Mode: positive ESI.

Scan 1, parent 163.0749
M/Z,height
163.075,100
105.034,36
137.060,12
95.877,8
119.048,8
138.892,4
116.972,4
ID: C10H11O2+; most likely C10H10O2 as [M+H]+. No structure assigned. This scan alone may not settle the call. It comes off at 303 s.
Possible structures for C10H10O2 [M+H]+ (probability): 26% Allyl benzoate, C=CCOC(=O)c1ccccc1 | 3% Spiro[bicyclo[4.2.0]octa-1,3,5-triene-7,2'-[1,3]dioxolane], c1ccc2c(c1)CC21OCCO1 | 71% not listed

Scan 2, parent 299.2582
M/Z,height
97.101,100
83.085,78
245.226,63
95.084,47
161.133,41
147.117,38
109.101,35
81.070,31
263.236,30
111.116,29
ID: Neutral losses: 2 H2O to 263.236, 3 H2O to 245.226. The ion is C18H35O3+. It comes off at 326 s.

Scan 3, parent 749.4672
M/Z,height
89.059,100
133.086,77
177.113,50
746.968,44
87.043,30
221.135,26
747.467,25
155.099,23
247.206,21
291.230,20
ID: Low-mass fragments fit 133.086 C6H13O3+, 89.059 C4H9O2+. It comes off at 335 s.

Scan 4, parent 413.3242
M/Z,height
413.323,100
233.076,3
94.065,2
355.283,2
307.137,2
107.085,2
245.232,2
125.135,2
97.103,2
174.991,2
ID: Best ion formula, uncertain: C22H46NaO5+. This ion alone may not settle the call. It comes off at 382 s.

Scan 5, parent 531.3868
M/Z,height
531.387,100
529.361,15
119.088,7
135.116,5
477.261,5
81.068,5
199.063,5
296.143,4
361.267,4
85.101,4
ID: Low-mass fragments fit 135.116 C10H15+, 85.101 C6H13+. It comes off at 392 s.

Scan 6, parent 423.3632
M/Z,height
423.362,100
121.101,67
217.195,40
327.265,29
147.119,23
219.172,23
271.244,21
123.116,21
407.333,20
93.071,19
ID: The ion is C30H47O+. This scan alone may not settle the call. It comes off at 488 s.

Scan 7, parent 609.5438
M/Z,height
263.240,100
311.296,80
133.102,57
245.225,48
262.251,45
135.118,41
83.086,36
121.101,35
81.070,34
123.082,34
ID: Best ion formula, uncertain: C38H73O5+. This scan alone may not settle the call. It comes off at 503 s.

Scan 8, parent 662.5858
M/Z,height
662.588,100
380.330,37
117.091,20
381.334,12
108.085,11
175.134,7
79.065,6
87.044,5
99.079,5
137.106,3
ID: Low-mass fragments fit 117.091 C6H13O2+, 87.044 C4H7O2+. It comes off at 513 s.

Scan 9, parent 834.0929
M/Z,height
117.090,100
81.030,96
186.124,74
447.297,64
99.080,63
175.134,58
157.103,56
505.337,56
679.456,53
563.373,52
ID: Low-mass fragments fit 99.080 C6H11O+. It comes off at 532 s.

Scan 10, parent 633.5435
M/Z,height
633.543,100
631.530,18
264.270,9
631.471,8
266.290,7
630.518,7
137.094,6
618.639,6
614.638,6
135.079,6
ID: Best ion formula, uncertain: C38H74NaO5+. This scan alone may not settle the call. It comes off at 570 s.

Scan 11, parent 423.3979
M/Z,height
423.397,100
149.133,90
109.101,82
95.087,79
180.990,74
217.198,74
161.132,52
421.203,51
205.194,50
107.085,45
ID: Best ion formula, uncertain: C31H51+. It comes off at 574 s.

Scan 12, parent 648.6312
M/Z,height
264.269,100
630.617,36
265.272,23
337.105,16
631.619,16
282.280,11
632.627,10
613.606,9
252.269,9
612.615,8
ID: Neutral losses: H2O to 630.617. C42H82NO3+; most likely C42H81NO3 as [M+H]+. No structure assigned. Likely class: Sphingolipids. This scan alone may not settle the call. It comes off at 580 s.

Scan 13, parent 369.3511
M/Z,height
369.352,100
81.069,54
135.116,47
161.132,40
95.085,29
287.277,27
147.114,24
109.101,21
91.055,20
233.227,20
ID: The ion is C27H45+. It comes off at 588 s.

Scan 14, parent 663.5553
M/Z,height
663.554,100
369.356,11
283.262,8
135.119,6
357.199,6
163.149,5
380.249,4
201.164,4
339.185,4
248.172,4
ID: Not annotated. It comes off at 591 s.

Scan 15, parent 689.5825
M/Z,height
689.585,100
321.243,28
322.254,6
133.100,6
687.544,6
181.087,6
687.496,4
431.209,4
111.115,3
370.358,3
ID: Low-mass fragments fit 133.100 C10H13+. It comes off at 598 s.

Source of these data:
Organism: Homo sapiens
Acquired on: maXis
Extract: ethanol extraction
Material: stool
Recent antibiotic use: <1 week
Study: CMI - UVA Fecal Metabolomics 10.11.2018
